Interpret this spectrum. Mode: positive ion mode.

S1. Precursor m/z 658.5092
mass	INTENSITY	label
69.0443	9
87.0438	17	C4H7O2+
89.0594	93	C4H9O2+
107.0698	6	C4H11O3+
121.0640	4	C8H9O+
130.0858	3
131.0692	4	C6H11O3+
133.0857	100	C6H13O3+
163.0748	5	C10H11O2+
177.1112	27	C8H17O4+
177.1265	52	C12H17O+
207.1012	19	C12H15O3+
217.0847	6	C13H13O3+
219.1368	5	C14H19O2+
231.1357	6
261.1121	3
263.1638	38	C16H23O3+
317.1743	87	C19H25O4+
Best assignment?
Tentative composition C33H72NO11+. Class: Organooxygen compounds. Estimated probability 0.66. It comes off at 10.3 min.
Candidates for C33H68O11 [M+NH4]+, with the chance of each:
- C13-Alcohol-10-ethoxylate, CCCCCCCCCCCCCOCCOCCOCCOCCOCCOCCOCCOCCOCCOCCO, p=44%
- none of these, p=56%

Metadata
Acquired on: LTQ Orbitrap Elite
This injection: run type: blank; method: LC-MS/MS positive mode, LTQ Orbitrap Elite
Title: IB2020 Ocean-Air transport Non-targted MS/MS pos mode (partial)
